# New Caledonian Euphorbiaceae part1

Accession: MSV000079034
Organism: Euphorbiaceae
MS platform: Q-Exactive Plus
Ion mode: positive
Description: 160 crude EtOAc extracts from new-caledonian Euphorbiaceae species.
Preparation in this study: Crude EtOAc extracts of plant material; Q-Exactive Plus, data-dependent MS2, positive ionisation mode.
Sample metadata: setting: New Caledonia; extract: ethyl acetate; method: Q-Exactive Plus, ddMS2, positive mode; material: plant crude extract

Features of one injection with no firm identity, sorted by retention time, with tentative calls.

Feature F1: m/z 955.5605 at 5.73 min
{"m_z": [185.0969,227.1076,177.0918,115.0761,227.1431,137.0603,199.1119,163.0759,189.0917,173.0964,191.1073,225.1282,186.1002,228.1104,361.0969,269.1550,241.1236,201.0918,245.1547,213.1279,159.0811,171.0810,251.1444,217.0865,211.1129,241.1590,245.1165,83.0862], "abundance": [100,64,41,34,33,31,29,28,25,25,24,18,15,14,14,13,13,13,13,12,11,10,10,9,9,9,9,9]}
Low-mass fragments fit 137.0603 C8H9O2+, 115.0761 C6H11O2+, 83.0862 C6H11+. No formula scored well. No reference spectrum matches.

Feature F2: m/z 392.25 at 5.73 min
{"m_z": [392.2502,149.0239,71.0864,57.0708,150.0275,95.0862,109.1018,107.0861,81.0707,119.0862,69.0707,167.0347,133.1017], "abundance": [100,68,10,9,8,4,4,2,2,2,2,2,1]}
Best ion formula, uncertain: C21H36NaO5+. What was isolated is the M+1 isotope of that ion. Estimated probability 0.57.

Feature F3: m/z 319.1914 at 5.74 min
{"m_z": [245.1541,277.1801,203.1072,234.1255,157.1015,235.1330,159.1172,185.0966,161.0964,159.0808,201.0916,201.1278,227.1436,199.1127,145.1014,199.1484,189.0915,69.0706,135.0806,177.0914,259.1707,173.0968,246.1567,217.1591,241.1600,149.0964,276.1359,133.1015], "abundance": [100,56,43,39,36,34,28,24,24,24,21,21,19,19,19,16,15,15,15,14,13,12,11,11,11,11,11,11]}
Low-mass fragments fit 157.1015 C12H13+, 149.0964 C10H13O+, 135.0806 C9H11O+, 69.0706 C5H9+. No formula scored well. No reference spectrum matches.

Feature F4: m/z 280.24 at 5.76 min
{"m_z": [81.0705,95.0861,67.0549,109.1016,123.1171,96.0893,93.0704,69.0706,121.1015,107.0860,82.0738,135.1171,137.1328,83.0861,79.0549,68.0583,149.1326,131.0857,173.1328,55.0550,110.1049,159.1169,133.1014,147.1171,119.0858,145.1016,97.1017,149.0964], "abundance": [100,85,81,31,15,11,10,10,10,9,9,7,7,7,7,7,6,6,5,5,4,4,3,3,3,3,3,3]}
Low-mass fragments fit 149.1326 C11H17+, 137.1328 C10H17+, 123.1171 C9H15+, 109.1016 C8H13+, 107.0860 C8H11+, 95.0861 C7H11+, 93.0704 C7H9+, 83.0861 C6H11+, 81.0705 C6H9+, 79.0549 C6H7+, 69.0706 C5H9+, 67.0549 C5H7+. No formula scored well. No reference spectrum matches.

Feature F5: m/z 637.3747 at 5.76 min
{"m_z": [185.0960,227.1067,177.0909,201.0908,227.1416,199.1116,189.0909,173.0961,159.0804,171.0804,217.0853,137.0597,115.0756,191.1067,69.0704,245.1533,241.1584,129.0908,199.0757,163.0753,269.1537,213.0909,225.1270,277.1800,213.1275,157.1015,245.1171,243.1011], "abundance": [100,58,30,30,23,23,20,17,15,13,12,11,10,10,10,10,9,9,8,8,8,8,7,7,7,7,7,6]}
Low-mass fragments fit 157.1015 C12H13+, 115.0756 C6H11O2+, 69.0704 C5H9+. No formula scored well. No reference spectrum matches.

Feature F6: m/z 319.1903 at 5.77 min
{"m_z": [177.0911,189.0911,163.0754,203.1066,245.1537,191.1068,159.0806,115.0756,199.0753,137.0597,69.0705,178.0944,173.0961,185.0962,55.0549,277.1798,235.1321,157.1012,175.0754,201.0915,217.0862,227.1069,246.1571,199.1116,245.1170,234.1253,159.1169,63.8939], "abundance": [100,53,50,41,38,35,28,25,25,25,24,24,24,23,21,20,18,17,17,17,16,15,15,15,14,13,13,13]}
Low-mass fragments fit 157.1012 C12H13+, 115.0756 C6H11O2+, 69.0705 C5H9+, 55.0549 C4H7+. No formula scored well. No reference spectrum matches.

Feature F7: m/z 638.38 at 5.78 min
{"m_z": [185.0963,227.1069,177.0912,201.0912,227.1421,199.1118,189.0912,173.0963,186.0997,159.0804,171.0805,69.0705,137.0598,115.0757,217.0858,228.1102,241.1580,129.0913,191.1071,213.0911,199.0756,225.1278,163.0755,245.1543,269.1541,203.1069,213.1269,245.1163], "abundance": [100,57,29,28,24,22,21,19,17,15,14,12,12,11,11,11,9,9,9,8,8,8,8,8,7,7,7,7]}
Low-mass fragments fit 129.0913 C7H13O2+, 115.0757 C6H11O2+, 69.0705 C5H9+. No formula scored well. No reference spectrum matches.

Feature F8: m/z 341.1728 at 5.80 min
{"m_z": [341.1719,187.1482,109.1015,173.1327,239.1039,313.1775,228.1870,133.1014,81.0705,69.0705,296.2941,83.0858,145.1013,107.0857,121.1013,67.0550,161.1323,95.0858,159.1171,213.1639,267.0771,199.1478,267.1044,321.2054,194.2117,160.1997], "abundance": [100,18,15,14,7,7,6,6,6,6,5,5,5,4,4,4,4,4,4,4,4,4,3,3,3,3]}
Low-mass fragments fit 173.1327 C13H17+, 161.1323 C12H17+, 109.1015 C8H13+, 107.0857 C8H11+, 95.0858 C7H11+, 83.0858 C6H11+, 81.0705 C6H9+, 69.0705 C5H9+, 67.0550 C5H7+. No formula scored well. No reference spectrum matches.

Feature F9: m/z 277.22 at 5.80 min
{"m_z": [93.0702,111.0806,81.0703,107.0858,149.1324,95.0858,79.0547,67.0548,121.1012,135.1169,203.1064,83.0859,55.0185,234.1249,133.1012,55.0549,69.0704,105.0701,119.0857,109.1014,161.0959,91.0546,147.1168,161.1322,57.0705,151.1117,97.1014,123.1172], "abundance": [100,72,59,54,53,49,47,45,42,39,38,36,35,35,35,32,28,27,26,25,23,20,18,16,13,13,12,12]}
Low-mass fragments fit 69.0704 C5H9+, 67.0548 C5H7+, 57.0705 C4H9+, 55.0549 C4H7+, 55.0185 C3H3O+. No formula scored well. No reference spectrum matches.

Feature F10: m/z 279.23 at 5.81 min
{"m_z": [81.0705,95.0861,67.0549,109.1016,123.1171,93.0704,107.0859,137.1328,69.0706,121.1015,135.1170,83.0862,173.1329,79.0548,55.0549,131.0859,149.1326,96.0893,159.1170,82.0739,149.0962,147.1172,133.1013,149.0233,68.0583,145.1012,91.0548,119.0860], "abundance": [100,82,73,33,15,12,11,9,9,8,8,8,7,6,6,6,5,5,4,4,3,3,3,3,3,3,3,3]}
Low-mass fragments fit 149.1326 C11H17+, 83.0862 C6H11+, 79.0548 C6H7+, 69.0706 C5H9+, 67.0549 C5H7+, 55.0549 C4H7+. No formula scored well. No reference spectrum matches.

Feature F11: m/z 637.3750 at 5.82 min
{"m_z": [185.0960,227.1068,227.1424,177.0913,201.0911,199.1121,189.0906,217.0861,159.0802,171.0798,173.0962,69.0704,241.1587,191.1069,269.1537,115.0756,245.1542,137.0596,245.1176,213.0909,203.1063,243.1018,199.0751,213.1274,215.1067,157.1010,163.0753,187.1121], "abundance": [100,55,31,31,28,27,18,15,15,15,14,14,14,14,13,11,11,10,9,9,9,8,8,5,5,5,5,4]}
Low-mass fragments fit 115.0756 C6H11O2+, 69.0704 C5H9+. No formula scored well. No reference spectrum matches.

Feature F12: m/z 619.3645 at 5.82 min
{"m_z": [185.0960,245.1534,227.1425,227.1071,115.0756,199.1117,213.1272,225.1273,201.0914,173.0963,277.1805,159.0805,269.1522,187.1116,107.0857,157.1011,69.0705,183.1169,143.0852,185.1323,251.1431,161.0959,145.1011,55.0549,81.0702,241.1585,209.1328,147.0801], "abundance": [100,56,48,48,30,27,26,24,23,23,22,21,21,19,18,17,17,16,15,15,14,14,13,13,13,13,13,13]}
Low-mass fragments fit 157.1011 C12H13+, 143.0852 C11H11+, 115.0756 C6H11O2+, 107.0857 C8H11+, 81.0702 C6H9+, 69.0705 C5H9+, 55.0549 C4H7+. No formula scored well. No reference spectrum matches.

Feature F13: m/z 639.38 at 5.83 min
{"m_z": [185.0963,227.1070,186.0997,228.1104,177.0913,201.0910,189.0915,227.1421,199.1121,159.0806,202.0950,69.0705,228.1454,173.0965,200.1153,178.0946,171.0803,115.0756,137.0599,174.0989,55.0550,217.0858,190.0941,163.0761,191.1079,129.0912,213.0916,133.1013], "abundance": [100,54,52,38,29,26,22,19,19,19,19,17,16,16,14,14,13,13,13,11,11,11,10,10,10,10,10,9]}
Low-mass fragments fit 129.0912 C7H13O2+, 115.0756 C6H11O2+, 69.0705 C5H9+, 55.0550 C4H7+. No formula scored well. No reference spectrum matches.

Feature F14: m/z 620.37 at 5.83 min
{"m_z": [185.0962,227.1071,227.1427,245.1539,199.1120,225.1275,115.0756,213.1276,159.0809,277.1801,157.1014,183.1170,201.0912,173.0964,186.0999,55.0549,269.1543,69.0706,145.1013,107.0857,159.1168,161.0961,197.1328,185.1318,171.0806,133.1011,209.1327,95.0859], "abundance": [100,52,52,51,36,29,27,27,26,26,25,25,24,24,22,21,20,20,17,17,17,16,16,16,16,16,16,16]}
Low-mass fragments fit 157.1014 C12H13+, 115.0756 C6H11O2+, 107.0857 C8H11+, 95.0859 C7H11+, 69.0706 C5H9+, 55.0549 C4H7+. No formula scored well. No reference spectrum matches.

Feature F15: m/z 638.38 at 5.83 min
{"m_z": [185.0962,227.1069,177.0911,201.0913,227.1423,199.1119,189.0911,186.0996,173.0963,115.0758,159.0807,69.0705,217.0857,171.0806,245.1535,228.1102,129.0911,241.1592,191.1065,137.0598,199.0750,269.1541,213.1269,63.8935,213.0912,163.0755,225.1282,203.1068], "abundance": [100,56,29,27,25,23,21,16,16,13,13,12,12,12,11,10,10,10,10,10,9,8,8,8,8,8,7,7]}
Low-mass fragments fit 129.0911 C7H13O2+, 115.0758 C6H11O2+, 69.0705 C5H9+. No formula scored well. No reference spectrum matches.

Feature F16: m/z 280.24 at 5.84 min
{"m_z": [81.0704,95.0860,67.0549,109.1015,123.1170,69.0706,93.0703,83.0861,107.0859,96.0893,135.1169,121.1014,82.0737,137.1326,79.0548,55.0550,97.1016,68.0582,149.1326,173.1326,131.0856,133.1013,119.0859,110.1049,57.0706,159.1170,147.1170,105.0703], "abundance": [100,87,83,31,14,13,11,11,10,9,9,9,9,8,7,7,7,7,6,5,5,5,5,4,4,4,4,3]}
Low-mass fragments fit 149.1326 C11H17+, 137.1326 C10H17+, 123.1170 C9H15+, 109.1015 C8H13+, 107.0859 C8H11+, 97.1016 C7H13+, 95.0860 C7H11+, 93.0703 C7H9+, 83.0861 C6H11+, 81.0704 C6H9+, 79.0548 C6H7+, 69.0706 C5H9+, 67.0549 C5H7+, 55.0550 C4H7+. No formula scored well. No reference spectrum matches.

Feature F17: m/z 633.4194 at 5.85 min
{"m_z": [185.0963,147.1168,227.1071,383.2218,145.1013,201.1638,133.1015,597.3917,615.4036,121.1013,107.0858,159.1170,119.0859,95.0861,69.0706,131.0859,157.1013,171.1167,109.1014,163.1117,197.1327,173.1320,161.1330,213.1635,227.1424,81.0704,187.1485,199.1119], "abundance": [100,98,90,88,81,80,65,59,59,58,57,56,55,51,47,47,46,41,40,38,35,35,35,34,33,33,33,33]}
Low-mass fragments fit 173.1320 C13H17+, 171.1167 C13H15+, 163.1117 C11H15O+, 161.1330 C12H17+, 157.1013 C12H13+, 131.0859 C10H11+, 119.0859 C9H11+, 109.1014 C8H13+, 107.0858 C8H11+, 95.0861 C7H11+, 81.0704 C6H9+, 69.0706 C5H9+. No formula scored well. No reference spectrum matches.

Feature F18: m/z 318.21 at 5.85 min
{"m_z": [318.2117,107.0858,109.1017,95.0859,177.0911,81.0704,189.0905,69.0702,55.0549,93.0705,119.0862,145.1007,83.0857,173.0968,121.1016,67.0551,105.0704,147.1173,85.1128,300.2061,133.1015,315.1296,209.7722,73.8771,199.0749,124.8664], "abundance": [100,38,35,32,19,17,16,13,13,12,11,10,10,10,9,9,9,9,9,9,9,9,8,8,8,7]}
Low-mass fragments fit 109.1017 C8H13+, 107.0858 C8H11+, 105.0704 C8H9+, 95.0859 C7H11+, 93.0705 C7H9+, 83.0857 C6H11+, 81.0704 C6H9+, 69.0702 C5H9+, 55.0549 C4H7+. No formula scored well. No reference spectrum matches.

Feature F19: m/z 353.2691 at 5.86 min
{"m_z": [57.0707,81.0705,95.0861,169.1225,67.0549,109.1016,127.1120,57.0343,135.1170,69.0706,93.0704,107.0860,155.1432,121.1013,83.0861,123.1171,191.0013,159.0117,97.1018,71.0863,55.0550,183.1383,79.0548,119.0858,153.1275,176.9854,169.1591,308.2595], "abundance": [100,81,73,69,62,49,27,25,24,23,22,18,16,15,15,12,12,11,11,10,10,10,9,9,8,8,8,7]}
Low-mass fragments fit 169.1591 C11H21O+, 169.1225 C10H17O2+, 155.1432 C10H19O+, 153.1275 C10H17O+, 127.1120 C8H15O+, 123.1171 C9H15+, 119.0858 C9H11+, 109.1016 C8H13+, 107.0860 C8H11+, 97.1018 C7H13+, 95.0861 C7H11+, 93.0704 C7H9+, 83.0861 C6H11+, 81.0705 C6H9+, 79.0548 C6H7+, 71.0863 C5H11+, 69.0706 C5H9+, 67.0549 C5H7+, 55.0550 C4H7+. No formula scored well. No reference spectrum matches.
